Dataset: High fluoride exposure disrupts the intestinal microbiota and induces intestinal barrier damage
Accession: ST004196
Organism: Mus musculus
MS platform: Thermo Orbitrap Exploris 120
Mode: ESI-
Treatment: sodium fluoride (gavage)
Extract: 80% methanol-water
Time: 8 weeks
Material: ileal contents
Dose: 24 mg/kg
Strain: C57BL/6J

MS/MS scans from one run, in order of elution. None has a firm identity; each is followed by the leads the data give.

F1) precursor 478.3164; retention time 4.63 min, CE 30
MAJOR: 478.3172 [C27H44NO6- (precursor)]. MINOR: 53.1473 88.0402 [C3H6NO2-] 164.0713 [C9H10NO2-].
Annotation: Tentative composition C27H44NO6-. Likely class: Steroids and steroid derivatives. Confidence 0.54.
Ranked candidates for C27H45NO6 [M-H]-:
- Cholylsarcosine, CC(CCC(=O)N(C)CC(=O)O)C1CCC2C3C(O)CC4CC(O)CCC4(C)C3CC(O)C12C, p=0.08
- Ala-CA, CC(NC(=O)CCC(C)C1CCC2C3C(O)CC4CC(O)CCC4(C)C3CC(O)C12C)C(=O)O, p=0.06
- other, p=0.86

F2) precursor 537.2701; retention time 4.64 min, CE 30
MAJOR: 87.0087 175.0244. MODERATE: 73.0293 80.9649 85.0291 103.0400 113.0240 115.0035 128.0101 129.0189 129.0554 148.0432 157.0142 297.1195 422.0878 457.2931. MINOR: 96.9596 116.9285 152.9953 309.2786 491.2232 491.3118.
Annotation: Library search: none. No confident formula. Small ions: 157.0142 C6H5O5-, 129.0554 C6H9O3-, 129.0189 C5H5O4-, 115.0035 C4H3O4-, 113.0240 C5H5O3-, 103.0400 C4H7O3-, 87.0087 C3H3O3-, 85.0291 C4H5O2-, 73.0293 C3H5O2-.

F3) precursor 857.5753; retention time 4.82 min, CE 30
MAJOR: 407.2780 449.2893 [C26H41O6-]. MODERATE: 405.2635 [C24H37O5-] 406.2670 [C31H34-•]. MINOR: 408.2824 450.2932 467.3002.
Annotation: Tentative composition C50H81O11-. Another ion of the same compound would help confirm this. Confidence 0.67.

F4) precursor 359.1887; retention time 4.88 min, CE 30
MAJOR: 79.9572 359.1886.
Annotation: Tentative composition C18H31O5S-. Confidence 0.67.
Ranked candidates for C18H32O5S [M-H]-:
- 12-sulfooctadeca-9,12-dienoic acid, CCCCCC=C(CC=CCCCCCCCC(=O)O)S(=O)(=O)O, p=0.18
- 2-sulfooctadeca-9,12-dienoic acid, CCCCCC=CCC=CCCCCCCC(C(=O)O)S(=O)(=O)O, p=0.05
- other, p=0.77

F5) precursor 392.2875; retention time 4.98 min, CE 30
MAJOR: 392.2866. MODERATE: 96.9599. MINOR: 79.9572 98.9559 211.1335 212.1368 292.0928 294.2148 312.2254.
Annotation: Tentative composition C24H39O4-. The selected precursor is its M+1 isotope peak. The spectrum may be mixed.

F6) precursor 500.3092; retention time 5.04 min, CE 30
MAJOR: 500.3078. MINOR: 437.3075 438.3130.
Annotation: Tentative composition C30H43O6-. The selected precursor is its M+1 isotope peak. Confidence 0.89.

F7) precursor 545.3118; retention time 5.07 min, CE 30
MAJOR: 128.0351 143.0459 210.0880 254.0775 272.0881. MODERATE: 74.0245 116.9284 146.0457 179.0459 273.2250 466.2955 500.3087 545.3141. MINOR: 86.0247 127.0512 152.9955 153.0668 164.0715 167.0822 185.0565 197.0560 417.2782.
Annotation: Tentative composition C31H45O8-. Another ion of the same compound would help confirm this.

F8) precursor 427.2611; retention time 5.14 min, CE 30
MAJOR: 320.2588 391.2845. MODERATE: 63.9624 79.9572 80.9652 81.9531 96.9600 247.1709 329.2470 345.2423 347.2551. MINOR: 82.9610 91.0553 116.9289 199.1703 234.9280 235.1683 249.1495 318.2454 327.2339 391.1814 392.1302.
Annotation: Tentative composition C24H40ClO4-.

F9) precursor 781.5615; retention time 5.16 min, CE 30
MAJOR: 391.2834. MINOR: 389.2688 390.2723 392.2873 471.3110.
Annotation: Tentative composition C48H77O8-.

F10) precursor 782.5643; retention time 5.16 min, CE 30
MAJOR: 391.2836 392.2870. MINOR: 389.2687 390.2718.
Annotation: [M-H]- of C48H78O8; a weak lead is CC(CCC(=O)OC1CCC2(C)C(C1)CC(O)C1C2CC(O)C2(C)C(C(C)CCC(=O)O)CCC12)C1CCC2C3CCC4CC(O)CCC4(C)C3CC(O)C12C or something close to it. Likely class: Steroids and steroid derivatives. The selected precursor is its M+1 isotope peak. Confidence 0.51.

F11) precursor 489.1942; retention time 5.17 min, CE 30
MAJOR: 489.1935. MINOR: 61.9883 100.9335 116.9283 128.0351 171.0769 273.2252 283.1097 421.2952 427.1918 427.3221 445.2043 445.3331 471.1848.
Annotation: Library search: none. No confident formula. Mass differences fit H2O to 471.1848, CO2 to 445.2043. Small ions: 171.0769 C7H11N2O3-, 128.0351 C5H6NO3-.

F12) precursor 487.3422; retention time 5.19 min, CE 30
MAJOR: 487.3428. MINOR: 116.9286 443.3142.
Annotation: Tentative composition C30H47O5-.

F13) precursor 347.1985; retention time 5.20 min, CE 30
MAJOR: 311.2223 [C18H31O4-]. MODERATE: 211.1337 [C12H19O3-] 293.2115 [C18H29O3-]. MINOR: 96.9597 129.0925 197.1184 [C11H17O3-] 263.8805 280.1151 311.1758.
Annotation: Likely formula C18H32O4 ([M+Cl]-, ion C18H32ClO4-). Confidence 0.88.

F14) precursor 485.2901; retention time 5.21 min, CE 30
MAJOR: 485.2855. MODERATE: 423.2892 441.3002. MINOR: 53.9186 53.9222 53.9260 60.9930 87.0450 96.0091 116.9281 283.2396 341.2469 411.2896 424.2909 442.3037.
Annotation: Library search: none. Tentative formulas, best first: C29H41O6- 0.85. The first would be C29H42O6 as [M-H]-. Assuming C29H41O6-: peaks explained: 441.3002 C28H41O4-, 423.2892 C28H39O3-, 411.2896 C27H39O3-, 60.9930 CHO3-. Mass differences fit CO2 to 441.3002.

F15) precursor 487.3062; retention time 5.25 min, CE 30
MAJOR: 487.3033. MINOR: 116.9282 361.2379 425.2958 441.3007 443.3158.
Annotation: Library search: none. Tentative formulas, best first: C29H43O6- 0.68. Assuming C29H43O6-: peaks explained: 443.3158 C28H43O4-, 441.3007 C28H41O4-, 361.2379 C22H33O4-. Mass differences fit CO2 to 443.3158, CH2O2 to 441.3007.

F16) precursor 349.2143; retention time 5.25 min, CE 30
MAJOR: 313.2375 [C18H33O4-]. MODERATE: 269.0456 311.2229. MINOR: 80.9650 96.9606 183.1387 [C11H19O2-] 193.0503 281.1174 290.1511 293.2117 295.2272 305.1753 313.2014.
Annotation: Likely formula C18H34O4 ([M+Cl]-, ion C18H34ClO4-). Likely class: Fatty Acyls. Confidence 0.76.
Ranked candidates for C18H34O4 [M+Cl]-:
- 9-hydroxy-9-(5-pentyloxolan-2-yl)nonanoic acid, CCCCCC1CCC(C(O)CCCCCCCC(=O)O)O1, p=0.10
- other, p=0.90

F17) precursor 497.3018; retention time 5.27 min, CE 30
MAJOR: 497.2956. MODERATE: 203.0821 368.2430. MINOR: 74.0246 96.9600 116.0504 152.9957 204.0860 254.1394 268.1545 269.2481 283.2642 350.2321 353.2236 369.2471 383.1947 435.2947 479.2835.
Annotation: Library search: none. Tentative formulas, best first: C29H41N2O5- 0.11. Small ions: 74.0246 C2H4NO2-.

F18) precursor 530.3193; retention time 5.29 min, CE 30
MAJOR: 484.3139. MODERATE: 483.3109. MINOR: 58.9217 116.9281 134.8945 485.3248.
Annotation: The ion is C31H45O7-. The selected precursor is its M+1 isotope peak.

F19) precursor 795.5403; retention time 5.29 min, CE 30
MAJOR: 483.3099 [C30H43O5-]. MINOR: 311.2219 484.3138.
Annotation: Likely formula C48H76O9 ([M-H]-, ion C48H75O9-). Likely class: Steroids and steroid derivatives. This scan alone may not settle the call. Confidence 0.77.

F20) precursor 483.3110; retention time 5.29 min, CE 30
MAJOR: 483.3092 [C30H43O5- (precursor)]. MINOR: 255.2325 [C16H31O2-] 439.3215 [C29H43O3-].
Annotation: Likely formula C30H44O5 ([M-H]-, ion C30H43O5-). Another ion of the same compound would help confirm this. Confidence 0.85.

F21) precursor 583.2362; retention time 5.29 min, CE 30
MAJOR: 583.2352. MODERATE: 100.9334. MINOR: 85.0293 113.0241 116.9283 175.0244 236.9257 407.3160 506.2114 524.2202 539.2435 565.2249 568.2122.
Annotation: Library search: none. No confident formula. Mass differences fit H2O to 565.2249. Small ions: 113.0241 C5H5O3-, 85.0293 C4H5O2-.

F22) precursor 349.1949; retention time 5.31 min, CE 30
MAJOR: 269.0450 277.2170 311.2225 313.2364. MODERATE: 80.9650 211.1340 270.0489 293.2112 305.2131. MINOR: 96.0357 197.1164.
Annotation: Tentative composition C18H32ClO4-. The selected precursor is its M+2 isotope peak. Confidence 0.64.
